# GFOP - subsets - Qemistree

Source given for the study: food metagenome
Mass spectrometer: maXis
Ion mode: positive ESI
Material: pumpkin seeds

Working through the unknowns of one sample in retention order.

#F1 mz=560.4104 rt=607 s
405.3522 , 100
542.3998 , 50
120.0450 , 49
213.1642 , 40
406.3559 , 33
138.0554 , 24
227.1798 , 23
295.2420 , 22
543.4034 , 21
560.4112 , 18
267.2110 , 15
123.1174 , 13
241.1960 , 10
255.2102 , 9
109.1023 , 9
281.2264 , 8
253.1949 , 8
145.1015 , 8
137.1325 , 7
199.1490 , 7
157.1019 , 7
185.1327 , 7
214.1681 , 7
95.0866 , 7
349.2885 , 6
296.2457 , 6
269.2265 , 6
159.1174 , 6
Best ion formula, uncertain: C37H54NO3+.

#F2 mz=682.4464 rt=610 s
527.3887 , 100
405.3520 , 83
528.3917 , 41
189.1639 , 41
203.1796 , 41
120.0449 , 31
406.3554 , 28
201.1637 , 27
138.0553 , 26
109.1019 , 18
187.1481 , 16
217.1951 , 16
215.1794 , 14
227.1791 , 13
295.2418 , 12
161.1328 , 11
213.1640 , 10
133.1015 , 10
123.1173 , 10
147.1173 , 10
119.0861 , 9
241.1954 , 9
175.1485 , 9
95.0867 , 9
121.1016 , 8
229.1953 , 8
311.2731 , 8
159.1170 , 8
Best ion formula, uncertain: C44H60NO5+.

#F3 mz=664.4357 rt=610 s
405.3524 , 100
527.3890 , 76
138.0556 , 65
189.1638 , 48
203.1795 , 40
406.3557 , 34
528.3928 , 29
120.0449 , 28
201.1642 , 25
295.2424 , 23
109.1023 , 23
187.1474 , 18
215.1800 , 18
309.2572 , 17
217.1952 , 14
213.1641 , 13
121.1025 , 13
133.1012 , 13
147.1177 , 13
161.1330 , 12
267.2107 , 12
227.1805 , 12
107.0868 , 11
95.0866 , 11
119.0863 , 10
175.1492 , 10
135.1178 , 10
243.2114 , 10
Tentatively Zucchini factor B, CC1(COC(=O)c2ccccc2)CCC2(C)CCC3(C)C4=CCC5C(C)(CCC(OC(=O)c6ccc(N)cc6)C5(C)C)C4=CCC3(C)C2C1 or a related isomer (C44H57NO4, [M+H]+).
Peaks: 405.3524 C30H45+; 243.2114 C18H27+; 227.1805 C17H23+; 217.1952 C16H25+; 215.1800 C16H23+; 213.1641 C16H21+; 203.1795 C15H23+; 201.1642 C15H21+; 189.1638 C14H21+; 175.1492 C13H19+; 161.1330 C12H17+; 147.1177 C11H15+; 138.0556 C7H8NO2+; 135.1178 C10H15+; 133.1012 C10H13+; 121.1025 C9H13+; 120.0449 C7H6NO+; 119.0863 C9H11+; 109.1023 C8H13+; 107.0868 C8H11+; 95.0866 C7H11+
Chance of each structure: 31% Zucchini factor B, CC1(COC(=O)c2ccccc2)CCC2(C)CCC3(C)C4=CCC5C(C)(CCC(OC(=O)c6ccc(N)cc6)C5(C)C)C4=CCC3(C)C2C1 as [M+H]+; 5% 7-Epizucchini factor A, CC1(COC(=O)c2ccccc2)CCC2(C)CCC3(C)C4=C(CCC3(C)C2C1)C1(C)CCC(OC(=O)c2ccc(N)cc2)C(C)(C)C1CC4O as [M+H-H2O]+; 64% other

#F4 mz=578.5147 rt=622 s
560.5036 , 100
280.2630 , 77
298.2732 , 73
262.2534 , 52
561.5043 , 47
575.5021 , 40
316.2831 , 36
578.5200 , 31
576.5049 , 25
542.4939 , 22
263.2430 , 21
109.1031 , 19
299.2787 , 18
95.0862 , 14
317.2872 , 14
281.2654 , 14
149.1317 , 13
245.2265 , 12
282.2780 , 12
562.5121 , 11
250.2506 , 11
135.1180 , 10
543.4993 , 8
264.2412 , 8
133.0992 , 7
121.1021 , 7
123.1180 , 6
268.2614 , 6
Low-mass fragments fit 135.1180 C10H15+, 121.1021 C9H13+, 95.0862 C7H11+. No confident formula. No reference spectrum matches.

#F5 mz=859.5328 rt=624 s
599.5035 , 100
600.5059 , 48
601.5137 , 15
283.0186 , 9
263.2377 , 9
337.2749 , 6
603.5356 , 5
The ion is C45H80O13P+.

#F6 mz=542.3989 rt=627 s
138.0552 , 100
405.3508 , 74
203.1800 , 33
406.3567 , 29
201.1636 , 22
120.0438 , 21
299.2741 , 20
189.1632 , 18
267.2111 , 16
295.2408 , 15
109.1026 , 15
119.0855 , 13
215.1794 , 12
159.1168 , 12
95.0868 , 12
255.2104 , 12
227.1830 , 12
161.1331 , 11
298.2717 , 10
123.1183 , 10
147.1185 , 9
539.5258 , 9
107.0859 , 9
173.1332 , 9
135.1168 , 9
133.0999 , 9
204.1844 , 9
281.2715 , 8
Low-mass fragments fit 173.1332 C13H17+, 161.1331 C12H17+, 138.0552 C7H8NO2+, 107.0859 C8H11+. No confident formula. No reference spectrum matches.

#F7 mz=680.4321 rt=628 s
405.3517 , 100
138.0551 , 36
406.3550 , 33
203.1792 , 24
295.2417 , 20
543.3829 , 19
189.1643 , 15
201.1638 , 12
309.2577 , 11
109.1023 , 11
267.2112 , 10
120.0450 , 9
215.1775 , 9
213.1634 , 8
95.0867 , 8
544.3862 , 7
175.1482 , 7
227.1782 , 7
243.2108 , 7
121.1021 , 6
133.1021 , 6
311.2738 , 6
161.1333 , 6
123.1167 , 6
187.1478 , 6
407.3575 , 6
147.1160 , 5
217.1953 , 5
Low-mass fragments fit 161.1333 C12H17+, 138.0551 C7H8NO2+, 133.1021 C10H13+, 121.1021 C9H13+. No confident formula. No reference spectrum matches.

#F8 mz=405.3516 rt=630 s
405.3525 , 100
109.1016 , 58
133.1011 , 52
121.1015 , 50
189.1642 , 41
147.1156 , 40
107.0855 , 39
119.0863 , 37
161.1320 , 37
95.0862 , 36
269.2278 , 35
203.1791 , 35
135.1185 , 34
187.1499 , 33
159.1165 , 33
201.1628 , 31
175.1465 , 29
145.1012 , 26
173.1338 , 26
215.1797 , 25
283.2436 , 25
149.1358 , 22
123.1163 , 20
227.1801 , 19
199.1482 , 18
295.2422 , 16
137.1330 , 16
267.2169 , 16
The ion at 203.1791 would be the monomer if this is a proton-bound dimer. Low-mass fragments fit 173.1338 C13H17+, 137.1330 C10H17+, 121.1015 C9H13+, 119.0863 C9H11+, 109.1016 C8H13+, 95.0862 C7H11+. No confident formula. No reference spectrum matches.

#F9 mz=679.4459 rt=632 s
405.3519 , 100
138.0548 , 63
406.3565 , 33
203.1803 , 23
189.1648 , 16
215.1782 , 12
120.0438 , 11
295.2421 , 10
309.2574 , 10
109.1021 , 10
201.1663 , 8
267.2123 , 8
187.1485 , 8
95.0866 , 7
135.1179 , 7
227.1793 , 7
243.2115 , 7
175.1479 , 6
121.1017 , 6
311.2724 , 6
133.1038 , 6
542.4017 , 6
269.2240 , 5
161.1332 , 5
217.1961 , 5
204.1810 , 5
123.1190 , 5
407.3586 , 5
Low-mass fragments fit 161.1332 C12H17+, 135.1179 C10H15+, 121.1017 C9H13+, 109.1021 C8H13+. No confident formula. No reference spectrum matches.

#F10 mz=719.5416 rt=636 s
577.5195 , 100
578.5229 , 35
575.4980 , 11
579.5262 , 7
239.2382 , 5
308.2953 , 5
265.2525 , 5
The ion is C39H77NO8P+. What was isolated is the M+1 isotope of that ion.

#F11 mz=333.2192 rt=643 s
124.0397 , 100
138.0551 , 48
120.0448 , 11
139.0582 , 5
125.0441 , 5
Low-mass fragments fit 138.0551 C7H8NO2+, 124.0397 C6H6NO2+. No confident formula. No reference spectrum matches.

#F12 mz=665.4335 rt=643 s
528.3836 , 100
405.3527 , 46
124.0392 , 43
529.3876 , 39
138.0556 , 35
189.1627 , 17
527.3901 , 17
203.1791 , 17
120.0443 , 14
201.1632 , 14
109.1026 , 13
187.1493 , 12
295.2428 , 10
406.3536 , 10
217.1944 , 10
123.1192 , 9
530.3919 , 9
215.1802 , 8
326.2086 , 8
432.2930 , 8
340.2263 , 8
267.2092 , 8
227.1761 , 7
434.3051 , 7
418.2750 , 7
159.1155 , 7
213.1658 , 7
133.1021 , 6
Low-mass fragments fit 138.0556 C7H8NO2+, 133.1021 C10H13+. No confident formula. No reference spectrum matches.

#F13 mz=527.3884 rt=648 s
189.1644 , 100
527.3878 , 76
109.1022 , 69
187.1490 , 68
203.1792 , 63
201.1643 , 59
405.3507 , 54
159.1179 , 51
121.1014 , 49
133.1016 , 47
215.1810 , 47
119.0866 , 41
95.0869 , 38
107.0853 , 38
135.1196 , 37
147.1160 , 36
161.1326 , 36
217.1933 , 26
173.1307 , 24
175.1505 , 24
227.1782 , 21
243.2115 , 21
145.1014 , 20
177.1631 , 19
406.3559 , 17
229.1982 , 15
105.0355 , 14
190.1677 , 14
Low-mass fragments fit 159.1179 C12H15+, 145.1014 C11H13+, 133.1016 C10H13+, 121.1014 C9H13+. No confident formula. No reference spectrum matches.

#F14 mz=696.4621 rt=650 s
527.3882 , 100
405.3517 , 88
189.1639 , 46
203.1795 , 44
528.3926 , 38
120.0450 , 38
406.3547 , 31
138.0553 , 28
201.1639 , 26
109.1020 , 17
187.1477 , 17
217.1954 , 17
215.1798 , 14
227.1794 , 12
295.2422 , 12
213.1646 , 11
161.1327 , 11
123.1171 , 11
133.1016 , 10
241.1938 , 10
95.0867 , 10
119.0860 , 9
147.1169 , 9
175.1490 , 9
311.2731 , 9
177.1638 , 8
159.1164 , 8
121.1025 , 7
Ion C45H62NO5+, likely [M+H]+ of C45H61NO5; structure open.
Peaks: 217.1954 C16H25+; 215.1798 C16H23+; 213.1646 C16H21+; 203.1795 C15H23+; 201.1639 C15H21+; 189.1639 C14H21+; 177.1638 C13H21+; 175.1490 C13H19+; 161.1327 C12H17+; 147.1169 C11H15+; 138.0553 C7H8NO2+; 133.1016 C10H13+; 123.1171 C9H15+; 121.1025 C9H13+; 120.0450 C7H6NO+; 119.0860 C9H11+; 109.1020 C8H13+; 95.0867 C7H11+

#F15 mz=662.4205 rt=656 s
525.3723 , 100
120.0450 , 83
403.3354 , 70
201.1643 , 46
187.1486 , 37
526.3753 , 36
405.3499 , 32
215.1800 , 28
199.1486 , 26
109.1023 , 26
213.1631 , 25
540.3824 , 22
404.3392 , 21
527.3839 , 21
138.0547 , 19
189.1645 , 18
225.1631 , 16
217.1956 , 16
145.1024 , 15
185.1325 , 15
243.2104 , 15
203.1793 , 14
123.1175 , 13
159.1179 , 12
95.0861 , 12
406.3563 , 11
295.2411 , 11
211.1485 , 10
Ion C44H56NO4+, likely [M+H]+ of C44H55NO4; structure open.

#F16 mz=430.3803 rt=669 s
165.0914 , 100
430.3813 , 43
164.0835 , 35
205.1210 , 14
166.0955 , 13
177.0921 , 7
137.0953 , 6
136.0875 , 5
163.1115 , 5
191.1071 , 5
Low-mass fragments fit 136.0875 C7H10N3+. Tentative formulas, best first: C25H53NO2P+ 0.08. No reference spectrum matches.

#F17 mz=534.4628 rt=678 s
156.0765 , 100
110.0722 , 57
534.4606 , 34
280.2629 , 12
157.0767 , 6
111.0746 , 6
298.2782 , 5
Ion C32H60N3O3+, likely [M+H]+ of C32H59N3O3; structure open.

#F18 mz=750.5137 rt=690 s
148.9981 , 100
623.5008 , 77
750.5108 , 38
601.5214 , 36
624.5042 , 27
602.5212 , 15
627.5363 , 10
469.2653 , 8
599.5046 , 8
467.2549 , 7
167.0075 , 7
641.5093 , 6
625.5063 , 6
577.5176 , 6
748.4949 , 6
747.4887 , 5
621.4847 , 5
Ion C41H75NaO8P+, likely [M+Na]+ of C41H75O8P; structure open. What was isolated is the M+1 isotope of that ion.

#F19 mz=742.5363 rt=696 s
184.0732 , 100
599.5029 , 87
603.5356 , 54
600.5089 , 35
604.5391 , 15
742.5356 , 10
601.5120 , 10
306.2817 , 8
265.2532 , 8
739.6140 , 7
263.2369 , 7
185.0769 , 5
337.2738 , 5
The ion is C41H77NO8P+.
